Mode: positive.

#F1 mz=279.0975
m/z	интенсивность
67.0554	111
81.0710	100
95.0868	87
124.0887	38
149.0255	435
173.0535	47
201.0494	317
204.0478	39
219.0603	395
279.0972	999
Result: Precursor loses C6H6 to 201.0494. By mass alone: 81.0710 C6H9+, 67.0554 C5H7+. It comes off at 6.6 min.

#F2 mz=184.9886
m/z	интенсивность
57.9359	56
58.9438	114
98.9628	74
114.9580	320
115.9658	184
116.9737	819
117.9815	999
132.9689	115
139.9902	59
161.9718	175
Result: Likely inorganic or metal-containing ion. It comes off at 6.8 min.

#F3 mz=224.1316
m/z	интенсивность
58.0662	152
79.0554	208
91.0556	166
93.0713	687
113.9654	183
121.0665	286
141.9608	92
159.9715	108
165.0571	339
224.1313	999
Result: Precursor loses C3H9N to 165.0571. By mass alone: 58.0662 C3H8N+. It comes off at 6.7 min.

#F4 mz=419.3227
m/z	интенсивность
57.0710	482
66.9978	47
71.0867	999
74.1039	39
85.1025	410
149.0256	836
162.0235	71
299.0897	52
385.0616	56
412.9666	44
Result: By mass alone: 71.0867 C5H11+, 57.0710 C4H9+. It comes off at 6.7 min.

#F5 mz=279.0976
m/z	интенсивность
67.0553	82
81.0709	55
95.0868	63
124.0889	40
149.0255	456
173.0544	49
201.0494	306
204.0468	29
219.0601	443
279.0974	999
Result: Precursor loses C6H6 to 201.0494. By mass alone: 81.0709 C6H9+, 67.0553 C5H7+. It comes off at 6.8 min.

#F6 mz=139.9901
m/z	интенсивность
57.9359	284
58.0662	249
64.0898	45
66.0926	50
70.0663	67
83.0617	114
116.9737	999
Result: Likely inorganic or metal-containing ion. It comes off at 6.7 min.

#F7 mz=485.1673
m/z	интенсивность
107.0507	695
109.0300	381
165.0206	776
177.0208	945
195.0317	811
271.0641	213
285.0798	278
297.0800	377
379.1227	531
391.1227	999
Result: Unassigned. It comes off at 6.7 min.

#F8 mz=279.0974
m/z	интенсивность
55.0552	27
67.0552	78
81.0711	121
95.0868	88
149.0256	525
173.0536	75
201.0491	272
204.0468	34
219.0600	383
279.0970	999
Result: Precursor loses C6H6 to 201.0491. By mass alone: 81.0711 C6H9+, 67.0552 C5H7+, 55.0552 C4H7+. It comes off at 6.7 min.

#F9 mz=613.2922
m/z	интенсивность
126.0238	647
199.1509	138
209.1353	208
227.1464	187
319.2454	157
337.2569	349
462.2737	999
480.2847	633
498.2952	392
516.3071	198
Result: Not annotated. It comes off at 6.7 min.

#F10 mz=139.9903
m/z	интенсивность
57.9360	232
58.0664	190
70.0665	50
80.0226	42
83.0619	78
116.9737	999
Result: Likely inorganic or metal-containing ion. It comes off at 6.7 min.

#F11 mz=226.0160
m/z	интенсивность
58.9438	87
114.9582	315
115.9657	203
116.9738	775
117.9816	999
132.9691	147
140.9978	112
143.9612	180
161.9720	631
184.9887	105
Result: Likely inorganic or metal-containing ion. It comes off at 6.7 min.

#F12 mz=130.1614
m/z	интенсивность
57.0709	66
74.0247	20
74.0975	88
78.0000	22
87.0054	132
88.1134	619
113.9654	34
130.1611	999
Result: Precursor loses C3H6 to 88.1134, C4H8 to 74.0975. By mass alone: 74.0975 C4H12N+, 57.0709 C4H9+. It comes off at 6.7 min.

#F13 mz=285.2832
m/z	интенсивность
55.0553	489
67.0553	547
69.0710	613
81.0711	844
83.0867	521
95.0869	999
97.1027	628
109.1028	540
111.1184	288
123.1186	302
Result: By mass alone: 83.0867 C6H11+, 81.0711 C6H9+, 69.0710 C5H9+, 67.0553 C5H7+, 55.0553 C4H7+. It comes off at 6.7 min.

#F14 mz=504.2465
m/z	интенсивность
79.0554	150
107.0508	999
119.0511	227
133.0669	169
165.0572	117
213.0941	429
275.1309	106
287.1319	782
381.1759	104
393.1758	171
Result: By mass alone: 79.0554 C6H7+. It comes off at 6.7 min.

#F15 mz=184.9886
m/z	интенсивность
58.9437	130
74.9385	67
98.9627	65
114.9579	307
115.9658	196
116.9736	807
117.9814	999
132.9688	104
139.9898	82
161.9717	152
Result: Likely inorganic or metal-containing ion. It comes off at 6.7 min.

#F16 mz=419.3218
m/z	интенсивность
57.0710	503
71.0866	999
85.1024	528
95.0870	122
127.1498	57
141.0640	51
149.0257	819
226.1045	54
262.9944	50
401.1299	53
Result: By mass alone: 71.0866 C5H11+, 57.0710 C4H9+. It comes off at 6.7 min.

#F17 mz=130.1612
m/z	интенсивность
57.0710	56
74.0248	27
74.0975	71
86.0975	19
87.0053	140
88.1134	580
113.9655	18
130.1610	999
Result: Precursor loses C3H6 to 88.1134, C4H8 to 74.0975. By mass alone: 74.0975 C4H12N+, 57.0710 C4H9+. It comes off at 6.7 min.

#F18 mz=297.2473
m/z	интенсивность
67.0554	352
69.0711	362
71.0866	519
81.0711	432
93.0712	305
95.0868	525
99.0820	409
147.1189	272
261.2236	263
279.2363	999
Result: Precursor loses H2O to 279.2363. By mass alone: 81.0711 C6H9+, 71.0866 C5H11+, 69.0711 C5H9+, 67.0554 C5H7+. It comes off at 6.8 min.

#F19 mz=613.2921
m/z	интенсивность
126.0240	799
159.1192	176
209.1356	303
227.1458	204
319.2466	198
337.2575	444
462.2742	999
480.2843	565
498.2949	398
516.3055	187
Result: No confident match or formula. It comes off at 6.8 min.

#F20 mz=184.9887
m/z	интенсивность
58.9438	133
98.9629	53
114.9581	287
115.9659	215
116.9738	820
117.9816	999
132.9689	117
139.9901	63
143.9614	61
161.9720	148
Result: Likely inorganic or metal-containing ion. It comes off at 6.6 min.

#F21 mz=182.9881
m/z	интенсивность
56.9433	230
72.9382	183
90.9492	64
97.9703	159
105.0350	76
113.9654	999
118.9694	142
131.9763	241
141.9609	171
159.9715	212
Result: Likely inorganic or metal-containing ion. It comes off at 6.7 min.

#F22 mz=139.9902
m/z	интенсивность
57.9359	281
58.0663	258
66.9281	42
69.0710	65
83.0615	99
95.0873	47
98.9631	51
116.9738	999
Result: Likely inorganic or metal-containing ion. It comes off at 6.8 min.

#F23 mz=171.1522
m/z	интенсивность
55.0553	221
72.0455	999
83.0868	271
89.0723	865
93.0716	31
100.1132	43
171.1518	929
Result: By mass alone: 72.0455 C3H6NO+, 55.0553 C4H7+. It comes off at 6.7 min.

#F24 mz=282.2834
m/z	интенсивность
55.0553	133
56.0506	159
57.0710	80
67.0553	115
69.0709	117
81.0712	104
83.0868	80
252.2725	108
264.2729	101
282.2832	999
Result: Precursor loses H2O to 264.2729, CH2O to 252.2725. By mass alone: 69.0709 C5H9+, 67.0553 C5H7+, 57.0710 C4H9+, 56.0506 C3H6N+, 55.0553 C4H7+. It comes off at 6.7 min.

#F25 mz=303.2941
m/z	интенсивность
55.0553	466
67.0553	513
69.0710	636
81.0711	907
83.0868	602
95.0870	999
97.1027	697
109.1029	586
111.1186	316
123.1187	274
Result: By mass alone: 83.0868 C6H11+, 81.0711 C6H9+, 69.0710 C5H9+, 67.0553 C5H7+, 55.0553 C4H7+. It comes off at 6.7 min.

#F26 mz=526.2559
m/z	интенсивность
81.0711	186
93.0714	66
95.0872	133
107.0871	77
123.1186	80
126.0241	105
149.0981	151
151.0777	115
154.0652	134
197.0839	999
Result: Unknown. It comes off at 6.8 min.

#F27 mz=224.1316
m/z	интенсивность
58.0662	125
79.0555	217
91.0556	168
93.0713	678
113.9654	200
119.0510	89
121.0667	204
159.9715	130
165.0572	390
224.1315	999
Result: Precursor loses C3H9N to 165.0572. By mass alone: 58.0662 C3H8N+. It comes off at 6.8 min.

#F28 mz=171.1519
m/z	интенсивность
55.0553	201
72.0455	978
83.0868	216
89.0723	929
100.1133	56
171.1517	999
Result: By mass alone: 100.1133 C6H14N+, 72.0455 C3H6NO+, 55.0553 C4H7+. It comes off at 6.7 min.

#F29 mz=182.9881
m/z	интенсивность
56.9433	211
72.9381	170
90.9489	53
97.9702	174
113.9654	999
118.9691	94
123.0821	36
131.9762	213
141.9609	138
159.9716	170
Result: Likely inorganic or metal-containing ion. It comes off at 6.8 min.

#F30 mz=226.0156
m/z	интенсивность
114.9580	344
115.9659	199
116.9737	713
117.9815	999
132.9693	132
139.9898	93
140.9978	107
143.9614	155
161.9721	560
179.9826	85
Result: Likely inorganic or metal-containing ion. It comes off at 6.7 min.

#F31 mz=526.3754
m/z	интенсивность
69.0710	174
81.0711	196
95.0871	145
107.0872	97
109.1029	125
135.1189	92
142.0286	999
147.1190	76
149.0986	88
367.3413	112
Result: By mass alone: 69.0710 C5H9+. It comes off at 6.6 min.

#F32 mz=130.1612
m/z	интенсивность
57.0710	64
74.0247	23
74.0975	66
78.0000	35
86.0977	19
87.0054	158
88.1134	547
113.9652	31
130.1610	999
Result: Precursor loses C3H6 to 88.1134, C4H8 to 74.0975. By mass alone: 74.0975 C4H12N+, 57.0710 C4H9+. It comes off at 6.8 min.

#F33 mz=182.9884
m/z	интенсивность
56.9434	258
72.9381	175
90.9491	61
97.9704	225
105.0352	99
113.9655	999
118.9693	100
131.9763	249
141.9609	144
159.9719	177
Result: Likely inorganic or metal-containing ion. It comes off at 6.7 min.

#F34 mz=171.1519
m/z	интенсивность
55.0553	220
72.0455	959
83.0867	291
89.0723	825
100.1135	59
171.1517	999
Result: By mass alone: 83.0867 C6H11+, 72.0455 C3H6NO+, 55.0553 C4H7+. It comes off at 6.8 min.

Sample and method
Source: Mus musculus
Mass spectrometer: Q Exactive
Study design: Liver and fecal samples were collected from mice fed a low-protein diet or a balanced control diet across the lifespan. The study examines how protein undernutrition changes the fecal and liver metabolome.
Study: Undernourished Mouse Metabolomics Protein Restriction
